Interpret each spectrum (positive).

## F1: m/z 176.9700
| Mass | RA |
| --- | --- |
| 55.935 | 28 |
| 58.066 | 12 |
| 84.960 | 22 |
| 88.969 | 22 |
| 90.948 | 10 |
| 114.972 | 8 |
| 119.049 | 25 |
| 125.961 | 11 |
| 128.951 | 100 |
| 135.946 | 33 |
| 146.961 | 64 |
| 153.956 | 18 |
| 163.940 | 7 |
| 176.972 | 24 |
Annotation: Likely inorganic or metal-containing ion. Retention time: 12.5 min.

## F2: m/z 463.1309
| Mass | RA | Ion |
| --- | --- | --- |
| 59.889 | 4 |  |
| 73.047 | 12 |  |
| 91.058 | 25 | C4H11S+ |
| 143.111 | 6 |  |
| 167.055 | 22 |  |
| 207.840 | 6 |  |
| 223.064 | 59 |  |
| 225.043 | 59 |  |
| 281.051 | 7 | C16H7F2N2O+ |
| 285.010 | 8 |  |
| 299.061 | 100 |  |
| 300.061 | 8 |  |
| 318.825 | 5 |  |
| 355.070 | 10 |  |
Annotation: Tentative composition C23H22F3N2O3S+. Class: Organooxygen compounds. Retention time: 15.2 min.

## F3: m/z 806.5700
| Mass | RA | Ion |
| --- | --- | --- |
| 55.055 | 3 |  |
| 71.073 | 6 |  |
| 79.054 | 5 | C6H7+ |
| 86.097 | 49 | C5H12N+ |
| 95.086 | 6 | C7H11+ |
| 117.045 | 4 |  |
| 146.982 | 100 | C2H5NaO4P+ |
| 184.074 | 21 |  |
| 238.891 | 4 |  |
| 397.665 | 5 |  |
| 430.890 | 5 |  |
| 494.967 | 5 |  |
| 623.503 | 9 |  |
Annotation: Tentative composition C44H82NNaO8P+. Retention time: 19.0 min.

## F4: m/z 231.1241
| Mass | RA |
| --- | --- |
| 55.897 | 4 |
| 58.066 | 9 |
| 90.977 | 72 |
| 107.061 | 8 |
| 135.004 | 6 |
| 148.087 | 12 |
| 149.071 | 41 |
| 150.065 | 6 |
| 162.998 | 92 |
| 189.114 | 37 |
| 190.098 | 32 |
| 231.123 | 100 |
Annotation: Tentative composition C12H15N4O+. The call may need more than this one scan. Retention time: 21.3 min.

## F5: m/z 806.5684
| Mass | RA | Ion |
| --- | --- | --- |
| 71.086 | 4 |  |
| 81.070 | 7 | C6H9+ |
| 86.096 | 44 | C5H12N+ |
| 93.070 | 3 |  |
| 95.086 | 4 | C7H11+ |
| 146.982 | 100 | C2H5NaO4P+ |
| 184.074 | 23 |  |
| 440.248 | 4 |  |
| 455.559 | 3 |  |
| 499.823 | 4 |  |
| 601.517 | 6 |  |
| 623.503 | 13 |  |
| 624.508 | 4 |  |
| 765.878 | 3 |  |
Annotation: C44H82NNaO8P+; most likely C44H82NO8P as [M+Na]+. No structure assigned. Class: Glycerophospholipids. Retention time: 18.6 min.

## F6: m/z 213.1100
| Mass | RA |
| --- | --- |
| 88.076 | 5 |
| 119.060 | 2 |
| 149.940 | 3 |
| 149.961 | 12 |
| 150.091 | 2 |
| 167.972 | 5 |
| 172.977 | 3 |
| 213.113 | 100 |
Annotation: Likely inorganic or metal-containing ion. Retention time: 17.6 min.

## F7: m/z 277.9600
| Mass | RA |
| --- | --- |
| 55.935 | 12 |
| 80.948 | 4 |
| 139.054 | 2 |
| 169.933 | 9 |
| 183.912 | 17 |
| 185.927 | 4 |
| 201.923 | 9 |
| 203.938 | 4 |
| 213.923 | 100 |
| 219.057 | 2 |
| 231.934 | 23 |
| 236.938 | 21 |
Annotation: Likely inorganic or metal-containing ion. Retention time: 15.9 min.

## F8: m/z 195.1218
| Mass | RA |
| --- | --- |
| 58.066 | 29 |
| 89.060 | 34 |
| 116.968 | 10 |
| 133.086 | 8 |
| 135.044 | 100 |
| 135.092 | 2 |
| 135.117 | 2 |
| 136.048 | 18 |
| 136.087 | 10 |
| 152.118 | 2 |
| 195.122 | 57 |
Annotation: [M]+ of C11H16NO2; best candidate, uncertain: (4-carboxyphenyl)methyl-trimethylazanium, C[N+](C)(C)Cc1ccc(C(=O)O)cc1. The selected precursor is its M+1 isotope peak. Retention time: 20.5 min.

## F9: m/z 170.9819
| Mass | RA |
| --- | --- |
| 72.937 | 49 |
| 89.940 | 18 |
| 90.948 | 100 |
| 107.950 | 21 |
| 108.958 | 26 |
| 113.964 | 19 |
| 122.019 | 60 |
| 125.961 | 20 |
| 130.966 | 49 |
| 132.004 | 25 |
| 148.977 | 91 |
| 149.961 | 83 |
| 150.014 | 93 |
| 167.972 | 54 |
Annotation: Likely inorganic or metal-containing ion. Retention time: 4.1 min.

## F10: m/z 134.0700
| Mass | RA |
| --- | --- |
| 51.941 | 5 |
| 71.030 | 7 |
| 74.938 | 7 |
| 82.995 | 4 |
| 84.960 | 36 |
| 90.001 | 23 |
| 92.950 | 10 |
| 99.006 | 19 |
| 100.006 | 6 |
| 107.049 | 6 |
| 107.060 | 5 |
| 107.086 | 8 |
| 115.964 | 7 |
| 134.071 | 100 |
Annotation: Neutral losses: HCN to 107.060. Retention time: 7.6 min.

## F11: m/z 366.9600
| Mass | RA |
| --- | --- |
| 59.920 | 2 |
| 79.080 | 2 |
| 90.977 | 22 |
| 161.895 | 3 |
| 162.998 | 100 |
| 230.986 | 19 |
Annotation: Likely inorganic or metal-containing ion. Retention time: 22.7 min.

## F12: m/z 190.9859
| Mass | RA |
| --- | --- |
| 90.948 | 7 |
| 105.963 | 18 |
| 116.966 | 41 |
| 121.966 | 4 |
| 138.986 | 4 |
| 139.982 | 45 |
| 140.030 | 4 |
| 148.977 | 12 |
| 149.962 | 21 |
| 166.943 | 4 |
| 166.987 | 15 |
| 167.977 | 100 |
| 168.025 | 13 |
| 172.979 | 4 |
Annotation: Likely inorganic or metal-containing ion. Retention time: 8.0 min.

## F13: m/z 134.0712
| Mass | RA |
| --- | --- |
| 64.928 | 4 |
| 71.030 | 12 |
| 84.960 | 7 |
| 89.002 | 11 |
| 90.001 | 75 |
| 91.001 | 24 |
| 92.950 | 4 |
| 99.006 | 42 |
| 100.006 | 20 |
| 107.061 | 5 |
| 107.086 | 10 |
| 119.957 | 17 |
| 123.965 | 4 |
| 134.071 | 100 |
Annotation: Tentative composition C7H8N3+. The call may need more than this one scan. Some main peaks are unassigned, so the spectrum may be mixed. Retention time: 12.3 min.

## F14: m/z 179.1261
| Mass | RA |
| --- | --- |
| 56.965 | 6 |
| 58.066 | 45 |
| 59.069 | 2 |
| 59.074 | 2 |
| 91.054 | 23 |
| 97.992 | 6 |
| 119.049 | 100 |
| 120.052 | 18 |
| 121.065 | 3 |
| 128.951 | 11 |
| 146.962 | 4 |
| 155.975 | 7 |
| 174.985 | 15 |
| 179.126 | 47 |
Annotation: Ion formula C11H16NO+; adduct and structure open. The selected precursor is its M+1 isotope peak. Retention time: 5.6 min.

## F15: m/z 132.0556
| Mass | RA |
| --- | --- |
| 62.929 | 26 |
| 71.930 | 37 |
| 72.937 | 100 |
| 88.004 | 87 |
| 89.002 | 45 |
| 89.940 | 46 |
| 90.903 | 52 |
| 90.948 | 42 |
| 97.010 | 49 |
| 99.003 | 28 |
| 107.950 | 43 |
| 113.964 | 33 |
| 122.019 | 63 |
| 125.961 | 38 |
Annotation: Tentative composition C7H6N3+. This scan alone may not settle the call. Some main peaks are unassigned, so the spectrum may be mixed. Retention time: 0.8 min.

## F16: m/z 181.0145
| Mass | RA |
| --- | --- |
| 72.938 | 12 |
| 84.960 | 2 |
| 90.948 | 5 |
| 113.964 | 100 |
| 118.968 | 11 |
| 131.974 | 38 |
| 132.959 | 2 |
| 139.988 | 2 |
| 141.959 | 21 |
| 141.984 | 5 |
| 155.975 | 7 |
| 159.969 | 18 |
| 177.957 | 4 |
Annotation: Likely inorganic or metal-containing ion. Retention time: 11.8 min.

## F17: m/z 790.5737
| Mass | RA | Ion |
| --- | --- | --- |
| 57.070 | 3 |  |
| 71.086 | 5 | C5H11+ |
| 86.097 | 15 | C5H12N+ |
| 89.059 | 3 |  |
| 146.982 | 11 | C2H5NaO4P+ |
| 181.919 | 3 |  |
| 184.073 | 100 |  |
| 185.077 | 21 |  |
| 186.078 | 4 |  |
| 212.832 | 3 |  |
| 320.913 | 2 |  |
| 453.045 | 3 |  |
Annotation: Tentative composition C44H82NNaO7P+. Class: Glycerophospholipids. Retention time: 16.7 min.

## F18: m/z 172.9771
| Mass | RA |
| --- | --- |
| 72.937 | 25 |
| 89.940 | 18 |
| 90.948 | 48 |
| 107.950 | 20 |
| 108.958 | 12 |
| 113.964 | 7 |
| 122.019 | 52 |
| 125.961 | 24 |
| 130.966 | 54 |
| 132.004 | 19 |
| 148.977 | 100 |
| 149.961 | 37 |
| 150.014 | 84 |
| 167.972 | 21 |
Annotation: Likely inorganic or metal-containing ion. Retention time: 10.2 min.

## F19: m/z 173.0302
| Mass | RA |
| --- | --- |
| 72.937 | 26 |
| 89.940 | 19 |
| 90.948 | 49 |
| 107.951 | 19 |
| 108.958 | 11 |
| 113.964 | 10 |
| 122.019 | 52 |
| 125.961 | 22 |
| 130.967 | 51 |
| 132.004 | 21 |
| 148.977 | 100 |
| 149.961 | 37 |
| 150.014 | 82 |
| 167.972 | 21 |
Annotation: Likely inorganic or metal-containing ion. Retention time: 11.7 min.

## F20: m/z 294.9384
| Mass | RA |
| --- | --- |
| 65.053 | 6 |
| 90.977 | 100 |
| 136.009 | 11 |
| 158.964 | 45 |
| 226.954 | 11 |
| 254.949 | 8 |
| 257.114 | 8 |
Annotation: Likely inorganic or metal-containing ion. Retention time: 11.2 min.

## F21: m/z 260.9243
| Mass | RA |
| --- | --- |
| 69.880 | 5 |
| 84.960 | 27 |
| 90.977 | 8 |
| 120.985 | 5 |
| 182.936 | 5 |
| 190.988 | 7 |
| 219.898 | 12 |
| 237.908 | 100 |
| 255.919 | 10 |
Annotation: Likely inorganic or metal-containing ion. Retention time: 6.4 min.

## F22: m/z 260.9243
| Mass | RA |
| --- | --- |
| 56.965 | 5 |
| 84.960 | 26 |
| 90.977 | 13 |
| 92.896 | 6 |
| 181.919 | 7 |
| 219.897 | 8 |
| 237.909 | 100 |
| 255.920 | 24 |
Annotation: Likely inorganic or metal-containing ion. Retention time: 8.0 min.

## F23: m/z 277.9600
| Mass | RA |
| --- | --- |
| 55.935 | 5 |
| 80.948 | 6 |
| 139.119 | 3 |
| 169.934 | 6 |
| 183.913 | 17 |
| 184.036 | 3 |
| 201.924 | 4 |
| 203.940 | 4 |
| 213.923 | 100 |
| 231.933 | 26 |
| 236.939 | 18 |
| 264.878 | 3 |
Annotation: Likely inorganic or metal-containing ion. Retention time: 6.5 min.

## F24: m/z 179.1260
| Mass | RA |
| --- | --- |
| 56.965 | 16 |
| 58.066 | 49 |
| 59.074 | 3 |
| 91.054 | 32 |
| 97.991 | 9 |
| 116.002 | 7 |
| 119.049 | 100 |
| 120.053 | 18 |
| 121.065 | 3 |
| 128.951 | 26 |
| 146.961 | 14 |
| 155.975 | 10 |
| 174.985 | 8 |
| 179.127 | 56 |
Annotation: Ion formula C11H16NO+; adduct and structure open. The selected precursor is its M+1 isotope peak. Retention time: 9.9 min.

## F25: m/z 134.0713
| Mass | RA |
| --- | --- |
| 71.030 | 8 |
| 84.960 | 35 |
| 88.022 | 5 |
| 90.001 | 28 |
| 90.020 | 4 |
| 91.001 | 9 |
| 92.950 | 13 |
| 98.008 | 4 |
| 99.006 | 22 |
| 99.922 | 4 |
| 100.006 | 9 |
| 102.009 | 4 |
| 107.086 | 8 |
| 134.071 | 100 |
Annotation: Tentative composition C7H8N3+. The call may need more than this one scan. Retention time: 9.1 min.

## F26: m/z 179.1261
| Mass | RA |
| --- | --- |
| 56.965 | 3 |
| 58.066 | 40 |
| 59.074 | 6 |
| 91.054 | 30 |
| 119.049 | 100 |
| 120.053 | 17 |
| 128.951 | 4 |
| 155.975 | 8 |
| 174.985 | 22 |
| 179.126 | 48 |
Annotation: Ion formula C11H16NO+; adduct and structure open. The selected precursor is its M+1 isotope peak. Retention time: 3.2 min.

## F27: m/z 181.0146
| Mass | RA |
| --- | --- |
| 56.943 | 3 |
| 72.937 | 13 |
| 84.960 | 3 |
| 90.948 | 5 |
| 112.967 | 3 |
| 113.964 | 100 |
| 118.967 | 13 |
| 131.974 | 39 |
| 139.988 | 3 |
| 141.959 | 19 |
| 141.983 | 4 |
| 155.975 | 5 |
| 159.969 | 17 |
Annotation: Likely inorganic or metal-containing ion. Retention time: 13.5 min.

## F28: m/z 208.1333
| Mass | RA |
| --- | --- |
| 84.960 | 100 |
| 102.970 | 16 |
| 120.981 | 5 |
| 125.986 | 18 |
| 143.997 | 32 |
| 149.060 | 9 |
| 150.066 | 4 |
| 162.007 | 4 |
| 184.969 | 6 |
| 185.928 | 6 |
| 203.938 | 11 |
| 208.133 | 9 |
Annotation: Tentative composition C12H18NO2+. Some main peaks are unassigned, so the spectrum may be mixed. Retention time: 9.3 min.

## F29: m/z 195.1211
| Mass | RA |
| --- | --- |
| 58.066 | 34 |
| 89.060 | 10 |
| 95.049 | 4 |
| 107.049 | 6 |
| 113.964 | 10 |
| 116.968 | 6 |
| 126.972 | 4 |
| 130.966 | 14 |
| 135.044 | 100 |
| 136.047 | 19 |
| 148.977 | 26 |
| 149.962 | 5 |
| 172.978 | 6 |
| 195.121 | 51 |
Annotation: C11H16NO2+; most likely C11H15NO2 as [M+H]+. No structure assigned. The selected precursor is its M+1 isotope peak. Retention time: 15.9 min.

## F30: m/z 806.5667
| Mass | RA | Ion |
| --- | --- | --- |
| 67.055 | 6 | C5H7+ |
| 71.099 | 4 |  |
| 86.096 | 51 | C5H12N+ |
| 95.085 | 6 | C7H11+ |
| 120.937 | 5 |  |
| 135.834 | 6 |  |
| 146.982 | 100 | C2H5NaO4P+ |
| 184.074 | 35 |  |
| 210.071 | 5 |  |
| 224.811 | 5 |  |
| 349.970 | 5 |  |
| 623.504 | 6 |  |
Annotation: Tentative composition C44H82NNaO8P+. Retention time: 17.9 min.

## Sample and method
Instrument: Q-Exactive plus
Run type: blank
Title: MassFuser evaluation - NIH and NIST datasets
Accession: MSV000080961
